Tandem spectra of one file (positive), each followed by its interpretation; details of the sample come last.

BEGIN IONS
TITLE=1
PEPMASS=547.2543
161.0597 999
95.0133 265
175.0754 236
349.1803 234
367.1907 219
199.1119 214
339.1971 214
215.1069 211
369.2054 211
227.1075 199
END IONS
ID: Tentatively Methyl nomilinate, COC(=O)CC(OC(C)=O)C1(C)C(C(C)(C)O)CC(=O)C2(C)C1CCC1(C)C(c3ccoc3)OC(=O)C3OC312 or a related isomer (C29H38O10, [M+H]+). Eluted at 4.5 min.
Possible structures for C29H38O10 [M+H]+ (probability): Methyl nomilinate, COC(=O)CC(OC(C)=O)C1(C)C(C(C)(C)O)CC(=O)C2(C)C1CCC1(C)C(c3ccoc3)OC(=O)C3OC312, p=40% | none of these, p=60%
Peak formulas, by exact mass: 369.2054 = C23H29O4+ | 367.1907 = C23H27O4+ | 349.1803 = C23H25O3+ | 339.1971 = C22H27O3+ | 227.1075 = C15H15O2+ | 215.1069 = C14H15O2+ | 199.1119 = C14H15O+ | 175.0754 = C11H11O2+ | 161.0597 = C10H9O2+ | 95.0133 = C5H3O2+

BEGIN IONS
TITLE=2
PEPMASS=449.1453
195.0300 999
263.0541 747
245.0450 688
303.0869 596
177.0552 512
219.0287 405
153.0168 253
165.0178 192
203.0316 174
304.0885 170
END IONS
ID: Likely formula C22H24O10 ([M+H]+, ion C22H25O10+). Eluted at 4.1 min.
Peak formulas, by exact mass: 303.0869 = C16H15O6+ | 263.0541 = C13H11O6+ | 245.0450 = C13H9O5+ | 219.0287 = C11H7O5+ | 177.0552 = C10H9O3+ | 165.0178 = C8H5O4+

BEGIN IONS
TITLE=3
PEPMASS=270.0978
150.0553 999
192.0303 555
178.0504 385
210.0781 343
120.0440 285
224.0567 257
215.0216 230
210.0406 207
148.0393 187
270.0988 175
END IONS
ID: Tentative composition C12H16NO6+. Eluted at 4.7 min.
Peak formulas, by exact mass: 270.0988 = C12H16NO6+ (precursor) | 210.0406 = C9H8NO5+ loss of C3H8O | 192.0303 = C9H6NO4+ loss of C3H10O2 | 178.0504 = C9H8NO3+ loss of C3H8O3 | 150.0553 = C8H8NO2+ | 148.0393 = C8H6NO2+ | 120.0440 = C7H6NO+

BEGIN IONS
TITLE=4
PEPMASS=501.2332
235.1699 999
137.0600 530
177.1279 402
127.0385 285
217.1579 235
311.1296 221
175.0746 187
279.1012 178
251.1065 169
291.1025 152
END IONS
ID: Tentative composition C24H37O11+. Eluted at 4.0 min.
Peak formulas, by exact mass: 251.1065 = C17H15O2+ | 235.1699 = C15H23O2+ | 217.1579 = C15H21O+ | 177.1279 = C12H17O+ | 175.0746 = C11H11O2+ | 137.0600 = C8H9O2+ | 127.0385 = C6H7O3+

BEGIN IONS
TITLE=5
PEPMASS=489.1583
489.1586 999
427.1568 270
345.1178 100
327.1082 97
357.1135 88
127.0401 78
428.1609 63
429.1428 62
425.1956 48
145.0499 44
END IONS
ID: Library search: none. No confident formula. Eluted at 3.9 min.

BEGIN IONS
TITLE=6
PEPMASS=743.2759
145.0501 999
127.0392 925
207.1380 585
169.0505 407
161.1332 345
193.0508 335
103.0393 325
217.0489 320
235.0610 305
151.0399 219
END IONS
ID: Tentative composition C34H47O18+. Eluted at 4.5 min.
Peak formulas, by exact mass: 235.0610 = C12H11O5+ | 217.0489 = C12H9O4+ | 207.1380 = C13H19O2+ | 169.0505 = C8H9O4+ | 161.1332 = C12H17+ | 151.0399 = C8H7O3+ | 145.0501 = C6H9O4+ | 127.0392 = C6H7O3+ | 103.0393 = C4H7O3+

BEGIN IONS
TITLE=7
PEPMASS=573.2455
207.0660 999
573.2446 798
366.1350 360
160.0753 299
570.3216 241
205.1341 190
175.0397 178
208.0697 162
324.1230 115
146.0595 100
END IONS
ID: Likely formula C29H36N2O10 ([M+H]+, ion C29H37N2O10+). Eluted at 3.8 min.
Peak formulas, by exact mass: 573.2446 = C29H37N2O10+ (precursor) | 366.1350 = C21H20NO5+ | 324.1230 = C19H18NO4+ | 207.0660 = C11H11O4+ | 205.1341 = C12H17N2O+ | 175.0397 = C10H7O3+ | 160.0753 = C10H10NO+ | 146.0595 = C9H8NO+

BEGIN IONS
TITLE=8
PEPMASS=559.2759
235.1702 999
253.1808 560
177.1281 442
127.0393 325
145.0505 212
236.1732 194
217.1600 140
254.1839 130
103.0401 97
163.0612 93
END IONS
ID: Likely formula C27H42O12 ([M+H]+, ion C27H43O12+). Eluted at 4.0 min.
Peak formulas, by exact mass: 253.1808 = C15H25O3+ | 235.1702 = C15H23O2+ | 177.1281 = C12H17O+ | 163.0612 = C6H11O5+ | 145.0505 = C6H9O4+ | 127.0393 = C6H7O3+

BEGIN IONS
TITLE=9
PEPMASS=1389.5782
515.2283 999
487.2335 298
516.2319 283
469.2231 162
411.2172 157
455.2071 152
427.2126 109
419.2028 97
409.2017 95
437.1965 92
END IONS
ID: Tentative composition C68H93O30+. Eluted at 4.3 min.
Possible structures for C34H46O15 [2M+H]+ (probability): Nomilin glucoside, CC(=O)OC1CC(=O)OC(C)(C)C2CC(=O)C3(C)C(CCC(C)(C(OC4OC(CO)C(O)C(O)C4O)c4ccoc4)C34OC4C(=O)O)C12C, p=16% | CC(=O)OC(CC(=O)O)C1(C)C(C(C)(C)OC2OC(CO)C(O)C(O)C2O)CC(=O)C2(C)C1CCC1(C)C(c3ccoc3)OC(=O)C3OC312, p=5% | none of these, p=79%
Peak formulas, by exact mass: 515.2283 = C28H35O9+ | 487.2335 = C27H35O8+ | 469.2231 = C27H33O7+ | 455.2071 = C26H31O7+ | 437.1965 = C26H29O6+ | 427.2126 = C25H31O6+ | 419.2028 = C30H27O2+ | 411.2172 = C25H31O5+ | 409.2017 = C25H29O5+

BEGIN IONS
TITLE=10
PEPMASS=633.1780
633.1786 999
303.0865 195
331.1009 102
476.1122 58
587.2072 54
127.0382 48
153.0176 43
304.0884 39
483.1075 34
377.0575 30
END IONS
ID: [M+Na]+ of C28H34O15; probably Neohesperidin, COc1ccc(C2CC(=O)c3c(O)cc(OC4OC(CO)C(O)C(O)C4OC4OC(C)C(O)C(O)C4O)cc3O2)cc1O or a near isomer. Likely class: Flavonoids. Eluted at 4.1 min.
Possible structures for C28H34O15 [M+Na]+ (probability): Neohesperidin, COc1ccc(C2CC(=O)c3c(O)cc(OC4OC(CO)C(O)C(O)C4OC4OC(C)C(O)C(O)C4O)cc3O2)cc1O, p=7% | Hesperidin, COc1ccc(C2CC(=O)c3c(O)cc(OC4OC(COC5OC(C)C(O)C(O)C5O)C(O)C(O)C4O)cc3O2)cc1O, p=6% | COc1cc(C2CC(=O)c3c(O)cc(OC4OC(CO)C(O)C(O)C4OC4OC(C)C(O)C(O)C4O)cc3O2)ccc1O, p=6% | COc1ccc(C=CC(=O)c2c(O)cc(OC3OC(CO)C(O)C(O)C3OC3OC(C)C(O)C(O)C3O)cc2O)cc1O, p=6% | Clematin, COc1cc(C2CC(=O)c3c(O)cc(OC4OC(COC5OC(C)C(O)C(O)C5O)C(O)C(O)C4O)cc3O2)ccc1O, p=4% | none of these, p=71%
Peak formulas, by exact mass: 633.1786 = C28H34NaO15+ (precursor) | 377.0575 = C10H17O15+ | 331.1009 = C12H20NaO9+ | 303.0865 = C16H15O6+ | 153.0176 = C7H5O4+ | 127.0382 = C6H7O3+

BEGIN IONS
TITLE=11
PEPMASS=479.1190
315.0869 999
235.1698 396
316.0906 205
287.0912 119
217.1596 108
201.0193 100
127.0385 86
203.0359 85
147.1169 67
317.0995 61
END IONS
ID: Tentative composition C22H23O12+. Eluted at 4.5 min.
Peak formulas, by exact mass: 315.0869 = C17H15O6+ | 287.0912 = C16H15O5+ | 147.1169 = C11H15+ | 127.0385 = C6H7O3+

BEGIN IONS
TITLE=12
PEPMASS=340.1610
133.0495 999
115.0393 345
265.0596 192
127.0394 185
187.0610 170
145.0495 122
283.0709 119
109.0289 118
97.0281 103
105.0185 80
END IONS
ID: Likely formula C13H22O9 ([M+NH4]+, ion C13H26NO9+). Eluted at 3.3 min.
Peak formulas, by exact mass: 187.0610 = C8H11O5+ | 145.0495 = C6H9O4+ | 133.0495 = C5H9O4+ | 127.0394 = C6H7O3+ | 115.0393 = C5H7O3+ | 109.0289 = C6H5O2+ | 105.0185 = C3H5O4+ | 97.0281 = C5H5O2+

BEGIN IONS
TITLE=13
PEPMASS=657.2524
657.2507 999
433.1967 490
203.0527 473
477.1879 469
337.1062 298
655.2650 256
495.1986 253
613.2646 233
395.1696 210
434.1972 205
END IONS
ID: Likely formula C32H42O13 ([M+Na]+, ion C32H42NaO13+). Eluted at 4.4 min.
Possible structures for C32H42O13 [M+Na]+ (probability): Obacunone 17-glucoside, CC1(C)OC(=O)C=CC2(C)C1CC(=O)C1(C)C2CCC(C)(C(OC2OC(CO)C(O)C(O)C2O)c2ccoc2)C12OC2C(=O)O, p=50% | CC1(C)OC(=O)CC(OC2OC(CO)C(O)C(O)C2O)C2(C)C1CC(=O)C1(C)C2CCC2(C)C(c3ccoc3)OC(=O)C3OC321, p=4% | none of these, p=46%
Peak formulas, by exact mass: 657.2507 = C32H42NaO13+ (precursor) | 613.2646 = C31H42NaO11+ loss of CO2 | 495.1986 = C26H32NaO8+ | 477.1879 = C26H30NaO7+ | 203.0527 = C6H12NaO6+

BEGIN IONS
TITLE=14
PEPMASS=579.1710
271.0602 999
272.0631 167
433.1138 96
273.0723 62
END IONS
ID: Tentatively Isorhoifolin, CC1OC(OCC2OC(Oc3cc(O)c4c(=O)cc(-c5ccc(O)cc5)oc4c3)C(O)C(O)C2O)C(O)C(O)C1O or a related isomer (C27H30O14, [M+H]+). Eluted at 4.0 min.
Possible structures for C27H30O14 [M+H]+ (probability): Isorhoifolin, CC1OC(OCC2OC(Oc3cc(O)c4c(=O)cc(-c5ccc(O)cc5)oc4c3)C(O)C(O)C2O)C(O)C(O)C1O, p=67% | none of these, p=33%
Peak formulas, by exact mass: 433.1138 = C21H21O10+ | 271.0602 = C15H11O5+

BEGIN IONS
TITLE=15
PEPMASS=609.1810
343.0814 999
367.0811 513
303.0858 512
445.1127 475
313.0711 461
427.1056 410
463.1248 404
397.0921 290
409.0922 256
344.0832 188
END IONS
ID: Tentatively Diosmetin 8-C-(2''-rhamnosylglucoside), COc1ccc(-c2cc(=O)c3c(O)cc(O)c(C4OC(CO)C(O)C(O)C4OC4OC(C)C(O)C(O)C4O)c3o2)cc1O or a related isomer (C28H32O15, [M+H]+). Likely class: Flavonoids. Eluted at 3.9 min.
Peak formulas, by exact mass: 463.1248 = C22H23O11+ | 445.1127 = C22H21O10+ | 397.0921 = C21H17O8+ | 367.0811 = C20H15O7+ | 343.0814 = C18H15O7+ | 313.0711 = C17H13O6+ | 303.0858 = C16H15O6+

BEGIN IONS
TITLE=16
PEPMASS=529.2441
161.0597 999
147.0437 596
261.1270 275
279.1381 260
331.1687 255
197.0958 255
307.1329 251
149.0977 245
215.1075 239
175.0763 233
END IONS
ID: Tentative composition C29H37O9+. Eluted at 4.5 min.
Peak formulas, by exact mass: 331.1687 = C23H23O2+ | 307.1329 = C20H19O3+ | 279.1381 = C19H19O2+ | 261.1270 = C19H17O+ | 215.1075 = C14H15O2+ | 197.0958 = C14H13O+ | 175.0763 = C11H11O2+ | 161.0597 = C10H9O2+ | 147.0437 = C9H7O2+

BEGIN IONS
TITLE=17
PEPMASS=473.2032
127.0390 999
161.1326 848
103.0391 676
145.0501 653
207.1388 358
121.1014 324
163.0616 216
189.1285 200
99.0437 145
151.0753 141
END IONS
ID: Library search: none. No confident formula. Low-mass fragments fit 161.1326 C12H17+, 127.0390 C6H7O3+, 121.1014 C9H13+, 103.0391 C4H7O3+. Eluted at 4.6 min.

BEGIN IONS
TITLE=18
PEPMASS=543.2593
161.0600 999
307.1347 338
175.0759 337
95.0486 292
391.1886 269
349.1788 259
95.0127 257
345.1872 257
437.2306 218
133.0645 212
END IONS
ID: Likely formula C30H38O9 ([M+H]+, ion C30H39O9+). Eluted at 4.7 min.
Possible structures for C30H38O9 [M+H]+ (probability): 7-Deacetoxy-7-Oxokhivorin, CC(=O)OC1CC(OC(C)=O)C2(C)C(CC(=O)C3(C)C2CCC2(C)C(c4ccoc4)OC(=O)C4OC423)C1(C)C, p=15% | CC(C)CCC1(C)OC2CC(=O)OCC23C1C(=O)C(O)C1(C)C3CCC2(C)C(c3ccoc3)OC(=O)C3OC321, p=3% | none of these, p=82%
Peak formulas, by exact mass: 349.1788 = C23H25O3+ | 175.0759 = C11H11O2+ | 161.0600 = C10H9O2+ | 133.0645 = C9H9O+ | 95.0486 = C6H7O+ | 95.0127 = C5H3O2+

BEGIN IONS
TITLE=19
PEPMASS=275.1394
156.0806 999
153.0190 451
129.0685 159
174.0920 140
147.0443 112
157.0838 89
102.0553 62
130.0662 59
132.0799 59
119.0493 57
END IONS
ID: Likely formula C15H18N2O3 ([M+H]+, ion C15H19N2O3+). Eluted at 3.9 min.
Peak formulas, by exact mass: 174.0920 = C11H12NO+ | 156.0806 = C11H10N+ | 147.0443 = C9H7O2+ | 132.0799 = C9H10N+ | 130.0662 = C9H8N+ | 119.0493 = C8H7O+ | 102.0553 = C4H8NO2+

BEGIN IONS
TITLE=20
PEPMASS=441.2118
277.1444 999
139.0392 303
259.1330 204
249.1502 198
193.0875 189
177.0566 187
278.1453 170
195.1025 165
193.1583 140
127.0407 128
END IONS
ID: Likely formula C22H32O9 ([M+H]+, ion C22H33O9+). A better scan would help confirm this. Eluted at 4.4 min.
Peak formulas, by exact mass: 277.1444 = C16H21O4+ | 259.1330 = C16H19O3+ | 195.1025 = C11H15O3+ | 193.1583 = C13H21O+ | 139.0392 = C7H7O3+

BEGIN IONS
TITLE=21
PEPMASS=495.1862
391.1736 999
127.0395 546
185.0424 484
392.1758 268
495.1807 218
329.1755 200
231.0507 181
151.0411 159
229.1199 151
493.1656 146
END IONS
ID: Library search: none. No confident formula. Low-mass fragments fit 127.0395 C6H7O3+. Eluted at 4.6 min.

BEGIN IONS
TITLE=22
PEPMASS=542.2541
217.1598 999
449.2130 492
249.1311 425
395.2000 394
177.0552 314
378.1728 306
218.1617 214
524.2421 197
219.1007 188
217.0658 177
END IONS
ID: Likely formula C25H39N3O8S ([M+H]+, ion C25H40N3O8S+). Eluted at 3.8 min.
Peak formulas, by exact mass: 524.2421 = C25H38N3O7S+ loss of H2O | 395.2000 = C20H31N2O4S+ | 378.1728 = C20H28NO4S+ | 249.1311 = C15H21OS+ | 219.1007 = C11H13N3O2+• | 217.1598 = C15H21O+ | 217.0658 = C16H9O+ | 177.0552 = C10H9O3+

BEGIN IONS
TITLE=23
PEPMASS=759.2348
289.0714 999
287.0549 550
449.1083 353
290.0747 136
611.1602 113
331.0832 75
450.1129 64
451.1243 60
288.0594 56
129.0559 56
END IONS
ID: Likely formula C33H42O20 ([M+H]+, ion C33H43O20+). Eluted at 3.5 min.
Peak formulas, by exact mass: 611.1602 = C27H31O16+ | 451.1243 = C21H23O11+ | 449.1083 = C21H21O11+ | 289.0714 = C15H13O6+ | 287.0549 = C15H11O6+

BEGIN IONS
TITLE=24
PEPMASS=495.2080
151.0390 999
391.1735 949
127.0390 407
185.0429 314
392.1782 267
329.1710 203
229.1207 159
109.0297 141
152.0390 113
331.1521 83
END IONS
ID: The ion is C21H35O13+. A better scan would help confirm this. Eluted at 4.6 min.

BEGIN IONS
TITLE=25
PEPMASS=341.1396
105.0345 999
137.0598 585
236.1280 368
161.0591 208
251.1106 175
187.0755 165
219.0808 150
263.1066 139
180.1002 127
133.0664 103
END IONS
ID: Tentative composition C20H21O5+. Eluted at 4.3 min.
Peak formulas, by exact mass: 263.1066 = C18H15O2+ loss of C2H6O3 | 219.0808 = C16H11O+ | 187.0755 = C12H11O2+ | 161.0591 = C10H9O2+ | 137.0598 = C8H9O2+ | 105.0345 = C7H5O+

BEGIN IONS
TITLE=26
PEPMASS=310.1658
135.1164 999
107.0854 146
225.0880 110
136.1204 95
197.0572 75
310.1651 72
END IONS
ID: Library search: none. Ranked ion formulas (unconfirmed): C16H24NO5+ 0.70. If C16H24NO5+: fragments: 135.1164 C10H15+, 107.0854 C8H11+. Losses from the precursor: C8H13NO5 to 107.0854. Eluted at 3.8 min.

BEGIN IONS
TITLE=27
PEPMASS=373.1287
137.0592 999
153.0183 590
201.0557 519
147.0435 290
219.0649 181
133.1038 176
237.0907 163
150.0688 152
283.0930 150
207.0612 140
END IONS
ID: Tentative composition C20H21O7+. Eluted at 3.4 min.
Possible structures for C20H20O7 [M+H]+ (probability): nocomtal, COc1cc(C2Oc3cc(C=CC=O)cc(OC)c3OC2CO)ccc1O, p=7% | COc1cc(C2OC(=O)C3C(c4ccc(O)c(OC)c4)OCC23)ccc1O, p=5% | none of these, p=88%
Peak formulas, by exact mass: 237.0907 = C16H13O2+ | 219.0649 = C12H11O4+ | 201.0557 = C12H9O3+ | 153.0183 = C7H5O4+ | 147.0435 = C9H7O2+ | 137.0592 = C8H9O2+

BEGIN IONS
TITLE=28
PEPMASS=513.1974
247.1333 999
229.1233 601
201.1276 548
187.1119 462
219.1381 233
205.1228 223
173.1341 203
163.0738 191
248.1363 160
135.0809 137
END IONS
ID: Likely formula C24H32O12 ([M+H]+, ion C24H33O12+). Eluted at 4.2 min.
Peak formulas, by exact mass: 247.1333 = C15H19O3+ | 229.1233 = C15H17O2+ | 219.1381 = C14H19O2+ | 205.1228 = C13H17O2+ | 201.1276 = C14H17O+ | 187.1119 = C13H15O+ | 135.0809 = C9H11O+

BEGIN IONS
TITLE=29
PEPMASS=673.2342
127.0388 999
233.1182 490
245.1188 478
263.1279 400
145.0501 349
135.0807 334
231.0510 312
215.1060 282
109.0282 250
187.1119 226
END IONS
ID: Likely formula C30H40O17 ([M+H]+, ion C30H41O17+). Eluted at 4.2 min.
Peak formulas, by exact mass: 263.1279 = C15H19O4+ | 233.1182 = C14H17O3+ | 231.0510 = C9H11O7+ | 215.1060 = C14H15O2+ | 187.1119 = C13H15O+ | 145.0501 = C6H9O4+ | 135.0807 = C9H11O+ | 127.0388 = C6H7O3+ | 109.0282 = C6H5O2+

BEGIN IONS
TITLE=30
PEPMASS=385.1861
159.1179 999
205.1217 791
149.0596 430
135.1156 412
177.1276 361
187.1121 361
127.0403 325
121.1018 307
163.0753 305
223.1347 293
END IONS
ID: Likely formula C19H28O8 ([M+H]+, ion C19H29O8+). Eluted at 3.8 min.
Peak formulas, by exact mass: 205.1217 = C13H17O2+ | 187.1121 = C13H15O+ | 177.1276 = C12H17O+ | 163.0753 = C10H11O2+ | 159.1179 = C12H15+ | 149.0596 = C9H9O2+ | 121.1018 = C9H13+

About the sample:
Source given for the study: food metagenome
Instrument: maXis
Run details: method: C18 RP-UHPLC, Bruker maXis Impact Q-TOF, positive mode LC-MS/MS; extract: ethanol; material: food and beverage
Title: Global Foodomics dataset 3500
Repository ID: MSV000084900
